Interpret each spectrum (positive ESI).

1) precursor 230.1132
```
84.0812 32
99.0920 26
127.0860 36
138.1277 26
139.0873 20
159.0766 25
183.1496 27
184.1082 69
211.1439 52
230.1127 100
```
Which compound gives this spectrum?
Ion C9H16N3O4+, likely [M+H]+ of C9H15N3O4; structure open. RT 55 s.
Ranked candidates for C9H15N3O4 [M+H]+: C=C(NC(=O)C(C)N)C(=O)NC(C)C(=O)O (in silico) (10%); none of these (90%)
Annotated peaks: 84.0812 = C5H10N+ loss of C4H6N2O4; 99.0920 = C5H11N2+ loss of C4H5NO4; 127.0860 = C6H11N2O+ loss of C3H5NO3; 139.0873 = C7H11N2O+ loss of C2H5NO3; 159.0766 = C6H11N2O3+ loss of C3H5NO; 184.1082 = C8H14N3O2+ loss of CH2O2; 230.1127 = precursor

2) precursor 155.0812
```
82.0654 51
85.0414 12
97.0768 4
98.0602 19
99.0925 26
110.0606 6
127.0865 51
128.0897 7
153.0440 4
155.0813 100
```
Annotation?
[M+H]+ of C7H10N2O2; probably Cyclo-prolylglycine, O=C1NCC(=O)N2CCCC12 or a near isomer. RT 56 s.
Ranked candidates for C7H10N2O2 [M+H]+: Cyclo-prolylglycine, O=C1NCC(=O)N2CCCC12 (80%); 3-prop-2-enylpiperazine-2,5-dione, C=CCC1NC(=O)CNC1=O (8%); none of these (12%)
Annotated peaks: 82.0654 = C5H8N+ loss of C2H3NO2; 97.0768 = C5H9N2+ loss of C2H2O2; 98.0602 = C5H8NO+ loss of C2H3NO; 99.0925 = C5H11N2+ loss of C2O2; 110.0606 = C6H8NO+ loss of CH3NO; 127.0865 = C6H11N2O+ loss of CO; 155.0813 = precursor

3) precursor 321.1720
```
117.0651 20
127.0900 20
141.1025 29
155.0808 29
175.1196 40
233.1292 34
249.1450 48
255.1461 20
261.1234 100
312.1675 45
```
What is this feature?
Fragments with one fitting formula: 141.1025 C7H13N2O+, 117.0651 C4H9N2O2+. RT 57 s.

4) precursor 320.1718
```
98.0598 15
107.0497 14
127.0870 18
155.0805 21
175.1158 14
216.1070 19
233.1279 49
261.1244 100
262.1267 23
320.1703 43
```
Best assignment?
[M+H]+ of C15H21N5O3; a weak lead is N=C(N)NCCCC1NC(=O)C(Cc2ccc(O)cc2)NC1=O or something close to it. RT 58 s.
Ranked candidates for C15H21N5O3 [M+H]+: N=C(N)NCCCC1NC(=O)C(Cc2ccc(O)cc2)NC1=O (67%); none of these (33%)
Annotated peaks: 98.0598 = C5H8NO+; 107.0497 = C7H7O+; 127.0870 = C6H11N2O+ loss of C9H11N3O2; 233.1279 = C13H17N2O2+ loss of C2H5N3O; 261.1244 = C14H17N2O3+ loss of CH5N3; 320.1703 = precursor

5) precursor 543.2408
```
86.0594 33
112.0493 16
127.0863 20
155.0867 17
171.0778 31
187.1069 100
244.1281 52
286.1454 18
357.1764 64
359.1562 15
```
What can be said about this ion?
Ion C22H35N6O10+, likely [M+H]+ of C22H34N6O10; structure open. This scan alone may not settle the call. RT 60 s.
Annotated peaks: 86.0594 = C4H8NO+; 127.0863 = C6H11N2O+; 187.1069 = C8H15N2O3+; 286.1454 = C17H20NO3+; 359.1562 = C14H23N4O7+ loss of C8H12N2O3

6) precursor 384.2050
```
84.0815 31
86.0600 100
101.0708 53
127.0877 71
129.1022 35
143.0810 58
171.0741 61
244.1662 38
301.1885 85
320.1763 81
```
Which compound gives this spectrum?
Fragments with one fitting formula: 143.0810 C6H11N2O2+, 101.0708 C4H9N2O+, 86.0600 C4H8NO+, 84.0815 C5H10N+. RT 61 s.

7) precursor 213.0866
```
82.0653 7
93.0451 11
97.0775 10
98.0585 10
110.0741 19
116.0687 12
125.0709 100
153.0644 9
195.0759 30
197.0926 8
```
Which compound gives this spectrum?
Ion C9H13N2O4+, likely [M+H]+ of C9H12N2O4; structure open. RT 61 s.
Annotated peaks: 82.0653 = C5H8N+ loss of C4H5NO4; 93.0451 = C5H5N2+ loss of C4H8O4; 125.0709 = C6H9N2O+ loss of C3H4O3; 195.0759 = C9H11N2O3+ loss of H2O

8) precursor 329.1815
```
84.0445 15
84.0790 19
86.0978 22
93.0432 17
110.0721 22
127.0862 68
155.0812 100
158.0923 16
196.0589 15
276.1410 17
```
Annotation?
Best ion formula, uncertain: C14H25N4O5+. RT 61 s.
Annotated peaks: 84.0445 = C4H6NO+; 110.0721 = C5H8N3+; 127.0862 = C6H11N2O+; 155.0812 = C7H11N2O2+ loss of C7H14N2O3; 158.0923 = C6H12N3O2+ loss of C8H13NO3; 196.0589 = C7H8N4O3+•

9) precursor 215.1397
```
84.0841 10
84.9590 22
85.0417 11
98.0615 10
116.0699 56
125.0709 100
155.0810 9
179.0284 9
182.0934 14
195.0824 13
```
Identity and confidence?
Ion C10H19N2O3+, likely [M+H]+ of C10H18N2O3; structure open. Likely class: Carboxylic acids and derivatives. This scan alone may not settle the call. RT 63 s.
Ranked candidates for C10H18N2O3 [M+H]+: Valylproline, CC(C)C(N)C(=O)N1CCCC1C(=O)O (22%); none of these (78%)
Annotated peaks: 116.0699 = C5H10NO2+ loss of C5H9NO; 125.0709 = C6H9N2O+ loss of C4H10O2; 155.0810 = C7H11N2O2+ loss of C3H8O; 182.0934 = C10H14O3+•

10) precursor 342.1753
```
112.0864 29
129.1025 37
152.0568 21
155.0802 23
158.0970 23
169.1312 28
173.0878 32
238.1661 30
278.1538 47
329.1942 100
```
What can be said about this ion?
Fragments with one fitting formula: 158.0970 C11H12N+, 129.1025 C6H13N2O+, 112.0864 C5H10N3+. RT 64 s.

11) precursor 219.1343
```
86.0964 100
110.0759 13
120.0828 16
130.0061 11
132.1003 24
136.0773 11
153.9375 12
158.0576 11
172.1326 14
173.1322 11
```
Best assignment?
Best ion formula, uncertain: C9H19N2O4+. RT 65 s.

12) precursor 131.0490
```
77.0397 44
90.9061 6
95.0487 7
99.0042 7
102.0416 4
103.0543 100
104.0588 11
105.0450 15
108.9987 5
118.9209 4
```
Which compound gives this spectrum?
Ion formula C9H7O+; adduct and structure open. This scan alone may not settle the call. RT 65 s.
Annotated peaks: 103.0543 = C8H7+ loss of CO

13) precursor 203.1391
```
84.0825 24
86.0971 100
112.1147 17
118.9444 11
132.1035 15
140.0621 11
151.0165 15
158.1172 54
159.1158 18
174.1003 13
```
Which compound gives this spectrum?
Ion C9H19N2O3+, likely [M+H]+ of C9H18N2O3; structure open. RT 66 s.
Annotated peaks: 86.0971 = C5H12N+ loss of C4H7NO3; 158.1172 = C8H16NO2+ loss of CH3NO

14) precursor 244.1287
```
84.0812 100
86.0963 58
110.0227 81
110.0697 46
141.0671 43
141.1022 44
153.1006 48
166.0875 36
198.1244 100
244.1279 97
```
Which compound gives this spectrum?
Best ion formula, uncertain: C10H18N3O4+. RT 68 s.

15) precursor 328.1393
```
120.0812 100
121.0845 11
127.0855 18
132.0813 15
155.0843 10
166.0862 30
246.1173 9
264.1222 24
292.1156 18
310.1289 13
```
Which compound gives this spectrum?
Ion C15H22NO7+, likely [M+H]+ of C15H21NO7; structure open. RT 68 s.
Annotated peaks: 120.0812 = C8H10N+; 132.0813 = C9H10N+ loss of C6H12O7; 166.0862 = C9H12NO2+ loss of C6H10O5; 264.1222 = C14H18NO4+ loss of CH2O2 + H2O; 310.1289 = C15H20NO6+ loss of H2O

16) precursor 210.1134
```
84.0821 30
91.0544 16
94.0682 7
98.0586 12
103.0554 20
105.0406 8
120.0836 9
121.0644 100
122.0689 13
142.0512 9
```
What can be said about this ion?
Ion formula C11H16NO3+; adduct and structure open. This scan alone may not settle the call. RT 69 s.
Annotated peaks: 91.0544 = C7H7+ loss of C4H9NO3; 121.0644 = C8H9O+ loss of C3H7NO2

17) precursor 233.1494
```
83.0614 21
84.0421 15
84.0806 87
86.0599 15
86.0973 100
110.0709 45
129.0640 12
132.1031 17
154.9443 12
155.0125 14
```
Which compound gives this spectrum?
Ion C10H21N2O4+, likely [M+H]+ of C10H20N2O4; structure open. RT 69 s.
Annotated peaks: 84.0806 = C5H10N+ loss of C5H11NO4; 86.0599 = C4H8NO+ loss of C6H13NO3; 86.0973 = C5H12N+ loss of C5H9NO4

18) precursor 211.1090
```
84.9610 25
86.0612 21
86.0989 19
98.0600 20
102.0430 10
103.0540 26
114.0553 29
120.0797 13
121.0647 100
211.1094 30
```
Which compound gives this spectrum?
Ion C10H15N2O3+, likely [M+H]+ of C10H14N2O3; structure open. This scan alone may not settle the call. RT 70 s.
Annotated peaks: 98.0600 = C5H8NO+ loss of C5H7NO2; 103.0540 = C8H7+ loss of C2H8N2O3; 114.0553 = C5H8NO2+ loss of C5H7NO; 121.0647 = C8H9O+ loss of C2H6N2O2; 211.1094 = precursor

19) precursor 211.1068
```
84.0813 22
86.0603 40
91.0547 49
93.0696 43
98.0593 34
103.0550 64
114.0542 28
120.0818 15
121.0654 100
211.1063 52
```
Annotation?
Ion C10H15N2O3+, likely [M+H]+ of C10H14N2O3; structure open. This scan alone may not settle the call. RT 70 s.
Annotated peaks: 84.0813 = C5H10N+ loss of C5H5NO3; 86.0603 = C4H8NO+ loss of C6H7NO2; 91.0547 = C7H7+ loss of C3H8N2O3; 93.0696 = C7H9+ loss of C3H6N2O3; 98.0593 = C5H8NO+ loss of C5H7NO2; 103.0550 = C8H7+ loss of C2H8N2O3; 114.0542 = C5H8NO2+ loss of C5H7NO; 121.0654 = C8H9O+ loss of C2H6N2O2; 211.1063 = precursor

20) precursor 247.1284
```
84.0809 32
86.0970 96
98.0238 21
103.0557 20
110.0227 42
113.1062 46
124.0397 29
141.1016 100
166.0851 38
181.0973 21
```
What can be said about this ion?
Ion C10H19N2O5+, likely [M+H]+ of C10H18N2O5; structure open. Likely class: Carboxylic acids and derivatives. RT 72 s.
Ranked candidates for C10H18N2O5 [M+H]+: aspartylleucine, CC(C)CC(NC(=O)C(N)CC(=O)O)C(=O)O (22%); Asp-Ile, CCC(C)C(NC(=O)C(N)CC(=O)O)C(=O)O (9%); Leu-Asp, CC(C)CC(N)C(=O)NC(CC(=O)O)C(=O)O (4%); 2-[(2-amino-3-carboxypropanoyl)amino]hexanoic acid, CCCCC(NC(=O)C(N)CC(=O)O)C(=O)O (4%); none of these (61%)
Annotated peaks: 84.0809 = C5H10N+ loss of C5H9NO5; 86.0970 = C5H12N+ loss of C5H7NO5; 98.0238 = C4H4NO2+ loss of C6H15NO3; 110.0227 = C5H4NO2+ loss of C5H15NO3; 124.0397 = C6H6NO2+ loss of C4H13NO3; 141.1016 = C7H13N2O+ loss of C3H6O4; 181.0973 = C9H13N2O2+ loss of CH6O3

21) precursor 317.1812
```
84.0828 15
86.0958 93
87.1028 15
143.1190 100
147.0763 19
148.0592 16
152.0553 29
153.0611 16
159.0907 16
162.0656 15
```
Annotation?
Best ion formula, uncertain: C13H25N4O5+. This scan alone may not settle the call. RT 72 s.
Ranked candidates for C13H24N4O5 [M+H]+: Gly-Leu-Gln, CC(C)CC(NC(=O)CN)C(=O)NC(CCC(N)=O)C(=O)O (11%); Gly-Ile-Gln, CCC(C)C(NC(=O)CN)C(=O)NC(CCC(N)=O)C(=O)O (8%); none of these (81%)
Annotated peaks: 86.0958 = C5H12N+; 147.0763 = C5H11N2O3+ loss of C8H14N2O2; 152.0553 = C4H10NO5+ loss of C9H15N3; 159.0907 = C10H11N2+ loss of C3H14N2O5; 162.0656 = C8H8N3O+ loss of C5H17NO4

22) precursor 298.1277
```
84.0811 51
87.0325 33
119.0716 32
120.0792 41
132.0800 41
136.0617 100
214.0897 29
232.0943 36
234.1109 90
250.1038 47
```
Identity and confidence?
Ion formula C14H20NO6+; adduct and structure open. This scan alone may not settle the call. RT 75 s.

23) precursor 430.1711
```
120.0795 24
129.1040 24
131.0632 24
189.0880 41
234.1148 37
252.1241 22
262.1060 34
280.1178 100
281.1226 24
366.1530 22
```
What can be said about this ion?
Ion formula C19H28NO10+; adduct and structure open. This scan alone may not settle the call. RT 76 s.

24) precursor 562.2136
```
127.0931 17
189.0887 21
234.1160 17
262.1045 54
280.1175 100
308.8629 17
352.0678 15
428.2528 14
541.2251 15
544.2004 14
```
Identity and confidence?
Best ion formula, uncertain: C24H36NO14+. This scan alone may not settle the call. RT 76 s.
Annotated peaks: 280.1175 = C14H18NO5+; 544.2004 = C24H34NO13+ loss of H2O

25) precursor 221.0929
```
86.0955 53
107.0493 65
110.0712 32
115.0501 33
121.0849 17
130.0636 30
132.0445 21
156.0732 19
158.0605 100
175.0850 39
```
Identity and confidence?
Best ion formula, uncertain: C11H13N2O3+. RT 76 s.

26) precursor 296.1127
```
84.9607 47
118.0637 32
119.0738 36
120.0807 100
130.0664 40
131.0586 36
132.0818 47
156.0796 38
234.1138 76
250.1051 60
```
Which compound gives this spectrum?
Ion C14H18NO6+, likely [M+H]+ of C14H17NO6; structure open. RT 77 s.
Ranked candidates for C14H17NO6 [M+H]+: 2-[[(1R)-1-carboxy-2-phenylethyl]amino]pentanedioic acid, O=C(O)CCC(NC(Cc1ccccc1)C(=O)O)C(=O)O (19%); none of these (81%)
Annotated peaks: 119.0738 = C8H9N+•; 120.0807 = C8H10N+ loss of C6H8O6; 234.1138 = C13H16NO3+ loss of CH2O3

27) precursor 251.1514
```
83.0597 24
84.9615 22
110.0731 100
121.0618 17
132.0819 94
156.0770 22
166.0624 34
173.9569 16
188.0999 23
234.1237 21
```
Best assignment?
Best ion formula, uncertain: C12H19N4O2+. This scan alone may not settle the call. RT 78 s.

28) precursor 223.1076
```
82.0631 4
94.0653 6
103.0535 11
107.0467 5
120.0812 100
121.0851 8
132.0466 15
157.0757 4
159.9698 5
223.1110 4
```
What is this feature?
Ion C11H15N2O3+, likely [M+H]+ of C11H14N2O3; structure open. RT 80 s.
Annotated peaks: 94.0653 = C6H8N+ loss of C5H7NO3; 103.0535 = C8H7+ loss of C3H8N2O3; 120.0812 = C8H10N+ loss of C3H5NO3; 157.0757 = C10H9N2+ loss of CH6O3

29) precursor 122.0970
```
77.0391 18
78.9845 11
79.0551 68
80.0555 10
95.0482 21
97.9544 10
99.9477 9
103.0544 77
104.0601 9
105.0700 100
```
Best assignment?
Losses from the precursor: NH3 to 105.0700, C2H7N to 77.0391. Candidate ion formulas, none certain: C8H12N+ 0.70. If C8H12N+: peaks explained: 105.0700 C8H9+, 79.0551 C6H7+, 77.0391 C6H5+. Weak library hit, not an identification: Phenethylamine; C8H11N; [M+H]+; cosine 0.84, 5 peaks. RT 81 s.

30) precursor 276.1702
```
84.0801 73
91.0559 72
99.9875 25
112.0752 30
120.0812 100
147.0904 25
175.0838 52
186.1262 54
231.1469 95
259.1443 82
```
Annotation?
Ion C15H22N3O2+, likely [M+H]+ of C15H21N3O2; structure open. RT 84 s.

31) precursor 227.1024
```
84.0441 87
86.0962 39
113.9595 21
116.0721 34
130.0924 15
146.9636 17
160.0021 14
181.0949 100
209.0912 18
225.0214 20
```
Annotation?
Ion C10H15N2O4+, likely [M+H]+ of C10H14N2O4; structure open. RT 84 s.

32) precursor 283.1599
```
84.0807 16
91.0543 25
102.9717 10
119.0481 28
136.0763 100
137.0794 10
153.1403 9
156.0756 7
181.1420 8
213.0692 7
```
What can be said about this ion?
Fragments with one fitting formula: 136.0763 C8H10NO+, 84.0807 C5H10N+. RT 87 s.

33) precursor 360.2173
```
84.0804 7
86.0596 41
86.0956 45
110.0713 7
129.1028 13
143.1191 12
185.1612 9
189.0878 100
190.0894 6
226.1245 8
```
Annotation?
Best ion formula, uncertain: C21H30NO4+. This scan alone may not settle the call. Some main peaks are unassigned, so the spectrum may be mixed. RT 91 s.

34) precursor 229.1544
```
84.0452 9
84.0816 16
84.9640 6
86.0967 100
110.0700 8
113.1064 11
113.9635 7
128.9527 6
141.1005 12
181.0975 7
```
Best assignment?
Best ion formula, uncertain: C11H21N2O3+. RT 94 s.
Annotated peaks: 84.0452 = C4H6NO+ loss of C7H15NO2; 84.0816 = C5H10N+ loss of C6H11NO3; 86.0967 = C5H12N+ loss of C6H9NO3; 113.1064 = C6H13N2+ loss of C5H8O3; 181.0975 = C9H13N2O2+ loss of C2H8O

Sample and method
Instrument: maXis
Study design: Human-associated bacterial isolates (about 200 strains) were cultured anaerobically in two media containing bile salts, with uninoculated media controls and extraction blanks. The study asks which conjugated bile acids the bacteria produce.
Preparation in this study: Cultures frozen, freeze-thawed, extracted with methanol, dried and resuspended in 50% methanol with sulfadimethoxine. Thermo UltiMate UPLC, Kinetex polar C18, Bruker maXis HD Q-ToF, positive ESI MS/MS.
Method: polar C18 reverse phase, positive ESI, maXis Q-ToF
Extract: methanol
Time: 72 h anaerobic incubation
Strain: Propionibacterium acnes HL036PA2
Medium: fecal culture medium with bile salts
Run type: medium control
Dataset: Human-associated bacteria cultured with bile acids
